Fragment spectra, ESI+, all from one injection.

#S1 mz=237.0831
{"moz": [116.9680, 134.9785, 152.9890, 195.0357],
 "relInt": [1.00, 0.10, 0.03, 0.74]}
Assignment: Likely calcium adduct ion: CaC8H21O3S+. tR 2437 s.

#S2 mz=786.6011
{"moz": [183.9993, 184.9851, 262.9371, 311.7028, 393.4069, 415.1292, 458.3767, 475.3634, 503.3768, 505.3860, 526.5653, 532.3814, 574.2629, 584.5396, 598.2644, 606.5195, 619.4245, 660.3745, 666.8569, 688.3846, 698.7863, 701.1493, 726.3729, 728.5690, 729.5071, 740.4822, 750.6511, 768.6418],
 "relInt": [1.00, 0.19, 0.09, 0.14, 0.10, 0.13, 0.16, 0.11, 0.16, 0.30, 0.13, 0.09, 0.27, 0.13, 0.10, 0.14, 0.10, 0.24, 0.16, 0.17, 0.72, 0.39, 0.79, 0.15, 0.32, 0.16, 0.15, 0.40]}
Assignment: Ion formula probably C44H85NO8P+. tR 2447 s.

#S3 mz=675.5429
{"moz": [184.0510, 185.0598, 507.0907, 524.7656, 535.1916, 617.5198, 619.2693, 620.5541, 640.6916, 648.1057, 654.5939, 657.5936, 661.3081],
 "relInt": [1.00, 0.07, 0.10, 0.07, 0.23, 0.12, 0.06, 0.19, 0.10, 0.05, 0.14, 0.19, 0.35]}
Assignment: Ion formula probably C37H76N2O6P+. This scan alone may not settle the call. tR 2464 s.

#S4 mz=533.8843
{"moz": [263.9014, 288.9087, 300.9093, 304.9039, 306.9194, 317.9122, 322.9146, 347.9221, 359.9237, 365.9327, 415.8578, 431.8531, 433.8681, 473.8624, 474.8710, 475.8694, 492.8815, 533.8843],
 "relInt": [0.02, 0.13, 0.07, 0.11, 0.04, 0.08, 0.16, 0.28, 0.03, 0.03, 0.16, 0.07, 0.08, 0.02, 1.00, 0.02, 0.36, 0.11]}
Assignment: Likely inorganic or metal-containing ion. tR 2481 s.

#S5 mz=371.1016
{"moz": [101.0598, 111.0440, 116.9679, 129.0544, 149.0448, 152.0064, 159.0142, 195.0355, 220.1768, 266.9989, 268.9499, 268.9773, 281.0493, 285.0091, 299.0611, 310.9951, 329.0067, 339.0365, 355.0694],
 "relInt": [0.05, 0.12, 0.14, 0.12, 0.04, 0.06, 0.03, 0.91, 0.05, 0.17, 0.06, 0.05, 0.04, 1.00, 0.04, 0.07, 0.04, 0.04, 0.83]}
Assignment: Likely siloxane background ion. tR 2485 s.

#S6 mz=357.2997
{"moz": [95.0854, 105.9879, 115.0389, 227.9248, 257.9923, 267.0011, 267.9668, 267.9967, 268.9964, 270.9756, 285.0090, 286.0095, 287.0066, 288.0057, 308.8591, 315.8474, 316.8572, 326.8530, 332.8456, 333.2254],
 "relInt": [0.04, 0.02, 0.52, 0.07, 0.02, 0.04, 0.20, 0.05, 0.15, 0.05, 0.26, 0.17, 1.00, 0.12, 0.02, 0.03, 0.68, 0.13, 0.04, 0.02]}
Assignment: Ion formula probably C21H41O4+. Some main peaks are unassigned, so the spectrum may be mixed. tR 2505 s.

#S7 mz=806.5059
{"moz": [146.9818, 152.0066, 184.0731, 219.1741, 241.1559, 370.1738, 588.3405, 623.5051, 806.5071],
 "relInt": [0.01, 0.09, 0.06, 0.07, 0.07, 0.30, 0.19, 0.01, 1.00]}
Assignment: [M+Na]+ of C48H69N3O6; a weak lead is CC(C)Cc1cc(Cn2c(=O)n(Cc3cc(CC(C)C)c(O)c(C(C)(C)C)c3)c(=O)n(Cc3cc(CC(C)C)c(O)c(C(C)(C)C)c3)c2=O)cc(C(C)(C)C)c1O or something close to it. Likely class: Benzene and substituted derivatives. tR 2527 s.
Fragment ions: 806.5071 = C48H69N3NaO6+ (precursor) | 370.1738 = C18H25N3NaO4+ | 241.1559 = C15H22NaO+ | 219.1741 = C15H23O+ | 184.0731 = C10H11NNaO+ | 152.0066 = C3H3N3NaO3+
Ranked candidates for C48H69N3O6 [M+Na]+: 0.30 Irganox 3114, CC(C)(C)c1cc(Cn2c(=O)n(Cc3cc(C(C)(C)C)c(O)c(C(C)(C)C)c3)c(=O)n(Cc3cc(C(C)(C)C)c(O)c(C(C)(C)C)c3)c2=O)cc(C(C)(C)C)c1O | 0.03 CC(C)Cc1cc(Cn2c(=O)n(Cc3cc(CC(C)C)c(O)c(C(C)(C)C)c3)c(=O)n(Cc3cc(CC(C)C)c(O)c(C(C)(C)C)c3)c2=O)cc(C(C)(C)C)c1O | 0.67 other

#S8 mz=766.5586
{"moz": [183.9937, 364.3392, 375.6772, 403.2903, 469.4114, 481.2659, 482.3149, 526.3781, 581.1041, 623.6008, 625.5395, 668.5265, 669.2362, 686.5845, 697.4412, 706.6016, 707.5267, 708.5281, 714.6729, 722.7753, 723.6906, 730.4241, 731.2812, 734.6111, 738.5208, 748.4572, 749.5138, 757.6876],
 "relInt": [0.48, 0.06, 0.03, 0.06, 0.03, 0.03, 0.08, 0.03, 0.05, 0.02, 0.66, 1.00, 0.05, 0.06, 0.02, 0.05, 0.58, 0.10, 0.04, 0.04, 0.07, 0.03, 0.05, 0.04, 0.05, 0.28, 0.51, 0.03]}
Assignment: Ion formula probably C40H81NO10P+. This ion alone may not settle the call. tR 2535 s.

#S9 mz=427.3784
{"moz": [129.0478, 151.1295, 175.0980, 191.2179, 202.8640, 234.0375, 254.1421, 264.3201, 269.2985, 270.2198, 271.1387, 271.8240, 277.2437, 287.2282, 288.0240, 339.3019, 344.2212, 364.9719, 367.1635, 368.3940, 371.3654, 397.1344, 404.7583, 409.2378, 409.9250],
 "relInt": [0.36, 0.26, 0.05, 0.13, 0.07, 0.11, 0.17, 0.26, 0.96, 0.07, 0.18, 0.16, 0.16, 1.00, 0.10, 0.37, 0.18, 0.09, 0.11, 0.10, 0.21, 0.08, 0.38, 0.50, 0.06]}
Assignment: Ion formula C26H51O4+; adduct and structure open. This scan alone may not settle the call. tR 2537 s.

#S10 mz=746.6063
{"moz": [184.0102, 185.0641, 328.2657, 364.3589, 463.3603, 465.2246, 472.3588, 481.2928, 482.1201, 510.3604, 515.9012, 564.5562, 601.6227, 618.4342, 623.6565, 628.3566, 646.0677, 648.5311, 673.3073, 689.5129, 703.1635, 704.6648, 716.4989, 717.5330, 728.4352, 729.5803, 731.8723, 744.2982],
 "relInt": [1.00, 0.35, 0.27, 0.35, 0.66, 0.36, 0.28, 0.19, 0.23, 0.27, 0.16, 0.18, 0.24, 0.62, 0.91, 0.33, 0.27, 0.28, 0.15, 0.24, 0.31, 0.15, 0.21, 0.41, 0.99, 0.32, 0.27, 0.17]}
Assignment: Ion formula probably C42H85NO7P+. tR 2546 s.

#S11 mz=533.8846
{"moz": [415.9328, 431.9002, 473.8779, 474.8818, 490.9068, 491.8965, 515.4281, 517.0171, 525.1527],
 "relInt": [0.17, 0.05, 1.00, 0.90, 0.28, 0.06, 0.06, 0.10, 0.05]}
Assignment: Likely inorganic or metal-containing ion. tR 2547 s.

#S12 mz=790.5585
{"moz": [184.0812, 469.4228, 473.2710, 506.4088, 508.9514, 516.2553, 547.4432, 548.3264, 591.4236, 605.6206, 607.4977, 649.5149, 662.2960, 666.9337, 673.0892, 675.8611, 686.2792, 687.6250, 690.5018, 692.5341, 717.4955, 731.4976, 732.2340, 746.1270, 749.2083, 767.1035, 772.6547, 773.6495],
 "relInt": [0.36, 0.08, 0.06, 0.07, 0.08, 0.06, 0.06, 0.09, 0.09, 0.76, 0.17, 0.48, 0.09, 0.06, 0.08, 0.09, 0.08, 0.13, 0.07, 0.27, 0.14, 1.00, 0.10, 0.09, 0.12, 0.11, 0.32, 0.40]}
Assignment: Ion formula probably C42H81NO10P+. This scan alone may not settle the call. tR 2555 s.

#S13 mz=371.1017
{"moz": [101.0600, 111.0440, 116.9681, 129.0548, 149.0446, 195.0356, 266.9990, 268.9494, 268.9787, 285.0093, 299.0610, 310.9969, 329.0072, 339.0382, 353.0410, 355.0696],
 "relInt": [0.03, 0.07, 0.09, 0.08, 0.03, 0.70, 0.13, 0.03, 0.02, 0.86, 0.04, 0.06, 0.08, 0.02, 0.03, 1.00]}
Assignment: Likely siloxane background ion. tR 2562 s.

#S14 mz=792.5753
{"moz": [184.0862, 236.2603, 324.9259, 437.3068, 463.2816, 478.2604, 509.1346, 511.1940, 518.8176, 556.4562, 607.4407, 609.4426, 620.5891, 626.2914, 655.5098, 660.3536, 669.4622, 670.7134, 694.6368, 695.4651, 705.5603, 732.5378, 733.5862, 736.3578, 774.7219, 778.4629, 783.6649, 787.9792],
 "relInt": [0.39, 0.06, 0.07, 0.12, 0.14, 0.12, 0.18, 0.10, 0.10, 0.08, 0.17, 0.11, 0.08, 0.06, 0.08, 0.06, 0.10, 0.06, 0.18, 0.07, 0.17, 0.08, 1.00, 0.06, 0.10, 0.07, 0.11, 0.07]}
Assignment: Ion formula probably C42H83NO10P+. tR 2573 s.

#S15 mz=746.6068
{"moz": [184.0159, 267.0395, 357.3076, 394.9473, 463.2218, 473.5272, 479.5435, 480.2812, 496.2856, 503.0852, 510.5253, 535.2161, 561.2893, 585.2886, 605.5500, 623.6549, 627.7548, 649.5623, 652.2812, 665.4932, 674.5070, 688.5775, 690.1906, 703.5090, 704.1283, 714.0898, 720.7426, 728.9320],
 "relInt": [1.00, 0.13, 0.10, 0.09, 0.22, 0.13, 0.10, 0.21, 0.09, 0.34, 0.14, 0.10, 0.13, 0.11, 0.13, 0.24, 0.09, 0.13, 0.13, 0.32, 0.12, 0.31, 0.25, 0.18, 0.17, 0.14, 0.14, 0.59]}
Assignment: Ion formula probably C42H85NO7P+. tR 2604 s.

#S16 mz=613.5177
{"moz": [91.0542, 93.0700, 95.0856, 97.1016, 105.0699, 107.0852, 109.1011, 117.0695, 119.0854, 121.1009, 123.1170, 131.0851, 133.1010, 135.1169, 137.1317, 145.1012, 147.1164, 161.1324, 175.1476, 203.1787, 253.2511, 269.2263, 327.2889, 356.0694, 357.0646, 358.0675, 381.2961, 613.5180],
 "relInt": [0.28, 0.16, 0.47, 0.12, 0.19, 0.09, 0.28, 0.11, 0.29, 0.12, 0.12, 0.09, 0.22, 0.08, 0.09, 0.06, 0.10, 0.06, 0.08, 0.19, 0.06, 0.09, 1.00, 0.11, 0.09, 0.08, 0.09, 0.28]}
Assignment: Ion formula probably C40H69O4+. tR 2619 s.
Fragment ions: 613.5180 = C40H69O4+ (precursor) | 327.2889 = C20H39O3+ | 269.2263 = C20H29+ | 203.1787 = C15H23+ | 175.1476 = C13H19+ | 161.1324 = C12H17+ | 147.1164 = C11H15+ | 145.1012 = C11H13+ | 137.1317 = C10H17+ | 135.1169 = C10H15+ | 133.1010 = C10H13+ | 131.0851 = C10H11+ | 123.1170 = C9H15+ | 121.1009 = C9H13+ | 119.0854 = C9H11+ | 117.0695 = C9H9+ | 109.1011 = C8H13+ | 107.0852 = C8H11+ | 105.0699 = C8H9+ | 97.1016 = C7H13+ | 95.0856 = C7H11+ | 93.0700 = C7H9+ | 91.0542 = C7H7+

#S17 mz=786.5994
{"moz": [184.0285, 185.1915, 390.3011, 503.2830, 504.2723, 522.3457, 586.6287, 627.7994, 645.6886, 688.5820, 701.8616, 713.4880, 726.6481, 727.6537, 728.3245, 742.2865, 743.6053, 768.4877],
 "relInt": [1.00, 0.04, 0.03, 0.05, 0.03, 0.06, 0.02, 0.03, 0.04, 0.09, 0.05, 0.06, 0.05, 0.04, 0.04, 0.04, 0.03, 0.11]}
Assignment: Ion formula probably C44H85NO8P+. Likely class: Glycerophospholipids. tR 2624 s.
Fragment ions: 688.5820 = C43H79NO3P+ (CH6O5 lost) | 184.0285 = C8H9O3P+•

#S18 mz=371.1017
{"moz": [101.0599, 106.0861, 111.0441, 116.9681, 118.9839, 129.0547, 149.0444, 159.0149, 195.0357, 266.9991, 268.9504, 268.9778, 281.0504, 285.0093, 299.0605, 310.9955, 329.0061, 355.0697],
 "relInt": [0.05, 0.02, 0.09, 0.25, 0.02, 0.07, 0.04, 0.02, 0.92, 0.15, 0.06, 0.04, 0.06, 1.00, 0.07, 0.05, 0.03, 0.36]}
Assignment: Likely siloxane background ion. tR 2625 s.

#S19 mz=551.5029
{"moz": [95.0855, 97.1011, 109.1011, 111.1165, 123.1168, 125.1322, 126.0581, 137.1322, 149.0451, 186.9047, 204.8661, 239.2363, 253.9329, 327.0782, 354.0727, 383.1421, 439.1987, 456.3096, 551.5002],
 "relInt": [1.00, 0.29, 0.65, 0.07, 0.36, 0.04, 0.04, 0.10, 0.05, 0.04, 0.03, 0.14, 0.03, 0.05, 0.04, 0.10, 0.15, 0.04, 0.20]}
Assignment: Ion formula C35H67O4+; adduct and structure open. Likely class: Glycerolipids. tR 2658 s.
Fragment ions: 551.5002 = C35H67O4+ (precursor) | 239.2363 = C16H31O+ | 137.1322 = C10H17+ | 123.1168 = C9H15+ | 111.1165 = C8H15+ | 109.1011 = C8H13+ | 97.1011 = C7H13+ | 95.0855 = C7H11+

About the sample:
Organism or sample type: Homo sapiens
Instrument: LTQ Orbitrap Velos
Run details: strain: Calu-3; extract: MPLEx chloroform/methanol, organic phase (lipids); method: lipidomics LC-MS/MS, positive mode, C18 column, LTQ Orbitrap Velos; treatment: mock infection; time: 0 h; material: cultured lung cells, lipid extract
Title: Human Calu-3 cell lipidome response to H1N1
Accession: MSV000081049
